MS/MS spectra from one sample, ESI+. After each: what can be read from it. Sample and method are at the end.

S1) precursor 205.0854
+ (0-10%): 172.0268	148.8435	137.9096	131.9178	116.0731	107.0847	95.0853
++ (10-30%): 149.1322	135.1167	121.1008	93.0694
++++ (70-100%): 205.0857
Ion formula C12H13O3+; adduct and structure open. A better scan would help confirm this. Elutes at 828 s.

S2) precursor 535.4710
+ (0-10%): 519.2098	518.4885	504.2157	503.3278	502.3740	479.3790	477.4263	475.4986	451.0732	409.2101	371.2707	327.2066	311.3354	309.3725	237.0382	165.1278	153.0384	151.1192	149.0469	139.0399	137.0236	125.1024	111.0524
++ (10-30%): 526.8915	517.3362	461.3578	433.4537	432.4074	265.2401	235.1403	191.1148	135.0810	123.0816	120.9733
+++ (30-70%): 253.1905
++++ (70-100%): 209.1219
Ion formula C34H63O4+; adduct and structure open. A better scan would help confirm this. Much of the strong signal is not assigned to this ion. Elutes at 825 s.

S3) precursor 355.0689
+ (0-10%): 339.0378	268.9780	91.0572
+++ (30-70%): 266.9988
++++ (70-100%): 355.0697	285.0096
Likely siloxane background ion. Confidence 0.95. Elutes at 816 s.

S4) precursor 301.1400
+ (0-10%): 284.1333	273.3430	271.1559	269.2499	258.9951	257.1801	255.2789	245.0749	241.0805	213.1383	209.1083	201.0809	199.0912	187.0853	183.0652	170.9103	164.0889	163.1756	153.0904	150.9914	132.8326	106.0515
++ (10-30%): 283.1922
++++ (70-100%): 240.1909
Ion formula C16H22NaO4+; adduct and structure open. Another ion of the same compound would help confirm this. Elutes at 812 s.

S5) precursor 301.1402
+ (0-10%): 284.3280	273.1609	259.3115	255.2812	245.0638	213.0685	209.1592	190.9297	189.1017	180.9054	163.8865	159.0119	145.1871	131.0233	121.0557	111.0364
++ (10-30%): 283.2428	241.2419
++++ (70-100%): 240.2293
Ion formula C16H22NaO4+; adduct and structure open. Another ion of the same compound would help confirm this. Elutes at 791 s.

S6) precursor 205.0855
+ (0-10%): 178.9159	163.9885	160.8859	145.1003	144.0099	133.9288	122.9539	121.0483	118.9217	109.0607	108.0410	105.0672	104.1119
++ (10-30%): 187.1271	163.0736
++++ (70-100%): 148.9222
Best ion formula, uncertain: C12H13O3+. A better scan would help confirm this. Much of the strong signal is not assigned to this ion. Elutes at 778 s.

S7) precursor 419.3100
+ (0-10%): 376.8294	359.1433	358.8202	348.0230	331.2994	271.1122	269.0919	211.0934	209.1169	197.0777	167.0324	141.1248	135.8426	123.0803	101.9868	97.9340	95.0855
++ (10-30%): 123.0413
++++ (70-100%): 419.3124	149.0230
Small ions: 123.0803 C8H11O+, 95.0855 C7H11+. No formula scored well. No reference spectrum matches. Elutes at 773 s.

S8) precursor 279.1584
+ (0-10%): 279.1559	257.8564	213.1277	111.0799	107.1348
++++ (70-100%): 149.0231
Likely formula C16H22O4 ([M+H]+, ion C16H23O4+). Likely class: Benzene and substituted derivatives. Confidence 0.79. Elutes at 811 s.
Ranked candidates for C16H22O4 [M+H]+: Dibutyl phthalate, CCCCOC(=O)c1ccccc1C(=O)OCCCC (30%); Diisobutyl phthalate, CC(C)COC(=O)c1ccccc1C(=O)OCC(C)C (5%); Octyl hydrogen phthalate, CCCCCCCCOC(=O)c1ccccc1C(=O)O (5%); none of these (60%)
Peak formulas, by exact mass: 279.1559 = precursor; 149.0231 = C8H5O3+

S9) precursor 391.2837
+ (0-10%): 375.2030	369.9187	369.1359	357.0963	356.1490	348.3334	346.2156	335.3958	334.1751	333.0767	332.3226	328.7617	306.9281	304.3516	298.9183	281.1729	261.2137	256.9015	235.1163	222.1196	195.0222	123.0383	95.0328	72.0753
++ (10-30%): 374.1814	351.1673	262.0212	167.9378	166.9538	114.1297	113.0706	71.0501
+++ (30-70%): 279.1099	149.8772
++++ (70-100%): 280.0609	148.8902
Best ion formula, uncertain: C24H39O4+. A better scan would help confirm this. Much of the strong signal is not assigned to this ion. Elutes at 801 s.

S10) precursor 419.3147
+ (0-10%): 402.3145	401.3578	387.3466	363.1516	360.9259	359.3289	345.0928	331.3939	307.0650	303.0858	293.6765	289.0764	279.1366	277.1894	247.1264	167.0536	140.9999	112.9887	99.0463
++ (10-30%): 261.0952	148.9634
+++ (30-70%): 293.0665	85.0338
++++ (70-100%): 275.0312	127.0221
Ion formula C26H43O4+; adduct and structure open. A better scan would help confirm this. Much of the strong signal is not assigned to this ion. Elutes at 792 s.

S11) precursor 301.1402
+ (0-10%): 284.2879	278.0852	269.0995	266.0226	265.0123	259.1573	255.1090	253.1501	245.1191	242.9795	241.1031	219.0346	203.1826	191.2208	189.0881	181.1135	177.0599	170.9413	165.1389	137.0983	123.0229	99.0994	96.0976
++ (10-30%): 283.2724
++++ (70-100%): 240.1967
Best ion formula, uncertain: C16H22NaO4+. Another ion of the same compound would help confirm this. Elutes at 826 s.

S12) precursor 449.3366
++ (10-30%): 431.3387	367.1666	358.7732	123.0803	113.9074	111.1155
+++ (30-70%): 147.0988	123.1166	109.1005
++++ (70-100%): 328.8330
Best ion formula, uncertain: C26H45N2O4+. A better scan would help confirm this. Elutes at 771 s.

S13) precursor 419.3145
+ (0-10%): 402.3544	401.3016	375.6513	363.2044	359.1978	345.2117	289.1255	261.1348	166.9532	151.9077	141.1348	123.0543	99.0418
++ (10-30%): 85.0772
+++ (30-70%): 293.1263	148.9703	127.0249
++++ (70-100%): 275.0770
Best ion formula, uncertain: C26H43O4+. A better scan would help confirm this. Much of the strong signal is not assigned to this ion. Elutes at 828 s.

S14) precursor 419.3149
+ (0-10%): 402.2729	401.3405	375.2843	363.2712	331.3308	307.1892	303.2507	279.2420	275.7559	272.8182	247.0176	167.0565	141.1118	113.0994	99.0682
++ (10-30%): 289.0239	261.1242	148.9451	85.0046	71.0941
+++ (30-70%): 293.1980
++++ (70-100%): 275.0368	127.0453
Best ion formula, uncertain: C26H43O4+. A better scan would help confirm this. Much of the strong signal is not assigned to this ion. Elutes at 799 s.

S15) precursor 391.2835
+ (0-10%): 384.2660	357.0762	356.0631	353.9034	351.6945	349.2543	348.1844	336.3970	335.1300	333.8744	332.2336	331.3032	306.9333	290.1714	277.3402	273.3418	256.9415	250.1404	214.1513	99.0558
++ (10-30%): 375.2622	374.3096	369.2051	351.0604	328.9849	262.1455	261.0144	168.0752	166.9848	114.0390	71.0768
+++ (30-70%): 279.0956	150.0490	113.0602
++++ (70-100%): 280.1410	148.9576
Best ion formula, uncertain: C24H39O4+. Much of the strong signal is not assigned to this ion. Elutes at 768 s.

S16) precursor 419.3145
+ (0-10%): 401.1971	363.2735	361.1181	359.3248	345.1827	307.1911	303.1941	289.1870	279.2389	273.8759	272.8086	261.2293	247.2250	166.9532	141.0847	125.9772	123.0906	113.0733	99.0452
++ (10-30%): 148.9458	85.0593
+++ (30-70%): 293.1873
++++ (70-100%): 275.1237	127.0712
Ion formula C26H43O4+; adduct and structure open. A better scan would help confirm this. Much of the strong signal is not assigned to this ion. Elutes at 813 s.

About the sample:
Instrument: LTQ Velos ETD
Method: LC-MS/MS lipidomics, positive mode
Run type: pooled QC
Dataset: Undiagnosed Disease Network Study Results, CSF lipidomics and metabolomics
